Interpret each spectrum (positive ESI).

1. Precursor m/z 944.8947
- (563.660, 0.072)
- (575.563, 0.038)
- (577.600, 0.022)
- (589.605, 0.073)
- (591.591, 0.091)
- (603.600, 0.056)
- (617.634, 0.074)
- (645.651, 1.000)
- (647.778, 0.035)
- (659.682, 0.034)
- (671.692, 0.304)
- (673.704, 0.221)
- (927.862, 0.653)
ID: Ion formula probably C61H118NO5+. This scan alone may not settle the call. RT = 4412 s.
Annotated peaks: 645.651 = C44H85O2+

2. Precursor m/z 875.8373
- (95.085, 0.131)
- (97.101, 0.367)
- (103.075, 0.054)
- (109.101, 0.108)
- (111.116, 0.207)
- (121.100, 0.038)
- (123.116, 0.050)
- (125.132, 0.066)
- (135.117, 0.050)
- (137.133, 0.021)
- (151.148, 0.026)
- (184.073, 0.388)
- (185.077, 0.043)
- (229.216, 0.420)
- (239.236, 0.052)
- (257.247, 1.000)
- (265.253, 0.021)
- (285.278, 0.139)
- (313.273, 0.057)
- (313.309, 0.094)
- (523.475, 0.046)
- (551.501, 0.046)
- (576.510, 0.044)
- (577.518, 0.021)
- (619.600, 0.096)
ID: Low-mass fragments fit 135.117 C10H15+, 125.132 C9H17+, 123.116 C9H15+, 111.116 C8H15+, 109.101 C8H13+, 97.101 C7H13+, 95.085 C7H11+. Formula: undetermined. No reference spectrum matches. RT = 4418 s

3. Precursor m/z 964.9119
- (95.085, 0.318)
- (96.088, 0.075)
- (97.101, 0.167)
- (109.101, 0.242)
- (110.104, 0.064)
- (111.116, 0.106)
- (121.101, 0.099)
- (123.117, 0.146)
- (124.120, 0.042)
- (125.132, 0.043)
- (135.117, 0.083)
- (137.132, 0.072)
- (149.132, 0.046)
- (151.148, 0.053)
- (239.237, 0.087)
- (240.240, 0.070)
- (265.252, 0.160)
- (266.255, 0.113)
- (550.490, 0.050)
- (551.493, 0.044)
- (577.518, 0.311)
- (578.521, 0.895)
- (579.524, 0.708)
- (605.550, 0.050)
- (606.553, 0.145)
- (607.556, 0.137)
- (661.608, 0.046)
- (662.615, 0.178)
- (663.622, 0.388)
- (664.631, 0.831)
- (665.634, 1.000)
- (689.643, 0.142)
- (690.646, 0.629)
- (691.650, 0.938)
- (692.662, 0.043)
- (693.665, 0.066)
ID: Ion formula probably C61H120NO6+. The selected precursor is its M+2 isotope peak. RT = 4427 s

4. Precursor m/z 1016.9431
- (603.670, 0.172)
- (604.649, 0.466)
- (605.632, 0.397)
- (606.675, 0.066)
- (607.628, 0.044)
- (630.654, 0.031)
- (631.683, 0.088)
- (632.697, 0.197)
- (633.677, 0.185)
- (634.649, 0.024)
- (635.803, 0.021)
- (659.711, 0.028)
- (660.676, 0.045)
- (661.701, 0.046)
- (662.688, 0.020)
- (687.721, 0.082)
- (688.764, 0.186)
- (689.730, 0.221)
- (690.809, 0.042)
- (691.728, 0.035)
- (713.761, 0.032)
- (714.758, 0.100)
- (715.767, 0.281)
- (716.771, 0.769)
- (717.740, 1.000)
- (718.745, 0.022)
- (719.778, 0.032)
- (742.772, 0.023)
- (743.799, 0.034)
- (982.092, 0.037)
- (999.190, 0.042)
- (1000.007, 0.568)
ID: Ion formula probably C65H124NO6+. The selected precursor is its M+2 isotope peak. RT = 4422 s

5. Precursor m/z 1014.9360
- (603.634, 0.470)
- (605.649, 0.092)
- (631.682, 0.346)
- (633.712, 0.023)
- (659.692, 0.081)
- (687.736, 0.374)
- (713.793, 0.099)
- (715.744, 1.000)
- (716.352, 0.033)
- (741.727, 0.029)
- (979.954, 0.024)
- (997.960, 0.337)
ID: Ion formula probably C65H124NO6+. RT = 4416 s

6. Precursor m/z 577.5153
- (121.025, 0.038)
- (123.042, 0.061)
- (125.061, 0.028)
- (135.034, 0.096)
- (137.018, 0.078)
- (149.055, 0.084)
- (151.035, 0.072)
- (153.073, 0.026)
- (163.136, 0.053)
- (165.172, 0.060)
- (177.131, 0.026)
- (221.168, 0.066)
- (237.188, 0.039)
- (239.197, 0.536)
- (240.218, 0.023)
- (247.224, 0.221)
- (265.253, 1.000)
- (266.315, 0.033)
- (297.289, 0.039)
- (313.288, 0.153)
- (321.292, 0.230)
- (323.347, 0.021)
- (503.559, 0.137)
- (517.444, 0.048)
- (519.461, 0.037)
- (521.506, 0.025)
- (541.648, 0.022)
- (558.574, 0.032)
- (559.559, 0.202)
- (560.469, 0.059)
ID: Ion formula probably C37H69O4+. RT = 4417 s

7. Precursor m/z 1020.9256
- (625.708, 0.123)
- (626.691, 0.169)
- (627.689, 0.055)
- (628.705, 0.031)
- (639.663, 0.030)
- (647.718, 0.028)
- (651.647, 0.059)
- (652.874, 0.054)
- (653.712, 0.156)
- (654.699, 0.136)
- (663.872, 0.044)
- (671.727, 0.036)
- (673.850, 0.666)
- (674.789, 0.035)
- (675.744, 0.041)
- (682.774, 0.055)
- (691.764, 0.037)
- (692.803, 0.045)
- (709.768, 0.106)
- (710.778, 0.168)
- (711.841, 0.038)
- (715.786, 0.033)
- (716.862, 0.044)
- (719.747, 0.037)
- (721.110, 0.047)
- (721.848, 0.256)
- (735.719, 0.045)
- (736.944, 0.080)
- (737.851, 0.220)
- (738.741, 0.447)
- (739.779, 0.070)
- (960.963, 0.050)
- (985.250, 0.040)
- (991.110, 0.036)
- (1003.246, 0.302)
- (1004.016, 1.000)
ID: Ion formula probably C67H122NO5+. This scan alone may not settle the call. RT = 4414 s

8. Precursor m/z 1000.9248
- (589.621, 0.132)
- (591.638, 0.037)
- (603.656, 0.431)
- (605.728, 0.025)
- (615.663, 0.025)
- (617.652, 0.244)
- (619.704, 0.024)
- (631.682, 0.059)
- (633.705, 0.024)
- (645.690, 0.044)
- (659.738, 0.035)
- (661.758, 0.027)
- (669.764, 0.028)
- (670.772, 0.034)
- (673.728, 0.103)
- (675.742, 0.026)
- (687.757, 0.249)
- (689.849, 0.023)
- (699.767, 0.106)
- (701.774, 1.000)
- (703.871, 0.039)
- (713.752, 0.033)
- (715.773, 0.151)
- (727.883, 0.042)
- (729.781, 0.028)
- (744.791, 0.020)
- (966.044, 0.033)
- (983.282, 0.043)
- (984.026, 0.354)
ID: Composition C64H122NO6+; not identified further. This scan alone may not settle the call. RT = 4408 s

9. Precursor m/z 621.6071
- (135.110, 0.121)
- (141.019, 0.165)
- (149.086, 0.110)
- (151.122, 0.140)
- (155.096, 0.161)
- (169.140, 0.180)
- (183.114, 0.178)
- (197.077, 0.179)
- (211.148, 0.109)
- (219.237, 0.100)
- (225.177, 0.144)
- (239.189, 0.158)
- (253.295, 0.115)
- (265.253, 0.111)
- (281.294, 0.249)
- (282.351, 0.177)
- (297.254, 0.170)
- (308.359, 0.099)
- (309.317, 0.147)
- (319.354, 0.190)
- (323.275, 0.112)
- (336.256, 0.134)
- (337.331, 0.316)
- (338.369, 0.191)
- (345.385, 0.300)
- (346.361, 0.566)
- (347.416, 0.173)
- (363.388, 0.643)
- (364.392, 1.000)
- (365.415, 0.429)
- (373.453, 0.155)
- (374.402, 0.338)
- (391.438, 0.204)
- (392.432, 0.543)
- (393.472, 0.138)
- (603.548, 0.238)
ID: Low-mass fragments fit 151.122 C9H15N2+, 141.019 C6H5O4+. Formula: undetermined. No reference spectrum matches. RT = 4417 s

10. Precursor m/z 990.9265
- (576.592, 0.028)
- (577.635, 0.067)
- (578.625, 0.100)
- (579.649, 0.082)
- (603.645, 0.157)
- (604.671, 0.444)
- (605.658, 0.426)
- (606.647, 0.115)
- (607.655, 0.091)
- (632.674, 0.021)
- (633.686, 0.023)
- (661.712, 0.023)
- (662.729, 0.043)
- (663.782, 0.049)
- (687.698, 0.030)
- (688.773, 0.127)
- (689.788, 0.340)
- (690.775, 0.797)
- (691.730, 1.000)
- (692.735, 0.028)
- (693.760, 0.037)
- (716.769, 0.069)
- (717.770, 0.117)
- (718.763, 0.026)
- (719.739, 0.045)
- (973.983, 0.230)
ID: Ion formula probably C63H122NO6+. RT = 4428 s

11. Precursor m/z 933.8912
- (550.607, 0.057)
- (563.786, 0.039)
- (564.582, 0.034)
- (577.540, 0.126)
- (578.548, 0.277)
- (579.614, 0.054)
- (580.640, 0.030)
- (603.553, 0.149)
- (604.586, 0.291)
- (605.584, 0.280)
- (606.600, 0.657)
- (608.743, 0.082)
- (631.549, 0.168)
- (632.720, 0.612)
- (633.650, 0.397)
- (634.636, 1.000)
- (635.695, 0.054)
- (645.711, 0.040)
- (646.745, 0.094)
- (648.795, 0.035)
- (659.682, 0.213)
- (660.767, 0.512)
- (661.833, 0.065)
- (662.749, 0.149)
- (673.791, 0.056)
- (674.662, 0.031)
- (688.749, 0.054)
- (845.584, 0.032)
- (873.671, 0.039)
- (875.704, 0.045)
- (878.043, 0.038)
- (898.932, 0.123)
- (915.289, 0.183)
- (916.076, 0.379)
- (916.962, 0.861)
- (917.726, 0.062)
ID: Ion formula probably C59H117N2O5+. This scan alone may not settle the call. RT = 4422 s

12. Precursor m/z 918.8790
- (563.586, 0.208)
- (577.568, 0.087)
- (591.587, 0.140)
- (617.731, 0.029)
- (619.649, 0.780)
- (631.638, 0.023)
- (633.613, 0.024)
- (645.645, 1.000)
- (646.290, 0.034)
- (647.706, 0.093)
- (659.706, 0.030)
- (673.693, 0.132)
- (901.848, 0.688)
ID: Ion formula probably C59H116NO5+. RT = 4411 s

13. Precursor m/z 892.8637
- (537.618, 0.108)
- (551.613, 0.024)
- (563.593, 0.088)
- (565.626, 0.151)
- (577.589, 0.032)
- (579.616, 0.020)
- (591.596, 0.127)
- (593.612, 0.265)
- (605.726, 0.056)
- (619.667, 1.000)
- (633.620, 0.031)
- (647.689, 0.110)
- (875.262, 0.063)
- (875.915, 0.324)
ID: Ion formula probably C57H114NO5+. RT = 4411 s

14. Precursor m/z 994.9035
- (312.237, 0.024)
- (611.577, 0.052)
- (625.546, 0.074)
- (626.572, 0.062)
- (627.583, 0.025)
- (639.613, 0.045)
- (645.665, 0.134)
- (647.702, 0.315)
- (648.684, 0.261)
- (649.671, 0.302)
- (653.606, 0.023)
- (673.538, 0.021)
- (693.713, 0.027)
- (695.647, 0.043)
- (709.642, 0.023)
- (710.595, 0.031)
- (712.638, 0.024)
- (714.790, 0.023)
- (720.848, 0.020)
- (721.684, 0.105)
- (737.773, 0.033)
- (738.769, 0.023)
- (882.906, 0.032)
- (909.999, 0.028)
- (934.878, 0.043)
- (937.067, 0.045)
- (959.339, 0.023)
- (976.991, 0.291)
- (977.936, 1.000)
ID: Ion formula probably C65H118NO5+. The selected precursor is its M+2 isotope peak. RT = 4403 s

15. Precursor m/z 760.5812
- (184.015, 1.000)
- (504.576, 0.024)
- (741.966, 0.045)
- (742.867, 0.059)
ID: Probably PC 34:1, C42H82NO8P, as [M+H]+. RT = 4409 s.
Annotated peaks: 184.015 = C7H7NO3P+

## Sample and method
Organism: Homo sapiens
Mass spectrometer: LTQ Orbitrap Velos
Preparation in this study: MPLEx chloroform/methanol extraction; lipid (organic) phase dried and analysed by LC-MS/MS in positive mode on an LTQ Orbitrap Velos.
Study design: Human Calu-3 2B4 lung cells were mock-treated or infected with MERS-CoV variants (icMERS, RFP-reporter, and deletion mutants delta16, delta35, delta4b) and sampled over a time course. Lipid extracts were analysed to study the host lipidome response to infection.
Method: lipidomics, positive mode
Treatment: MERS-CoV expressing RFP infection
Material: Calu-3 2B4 cells
Time: 0 hours
Title: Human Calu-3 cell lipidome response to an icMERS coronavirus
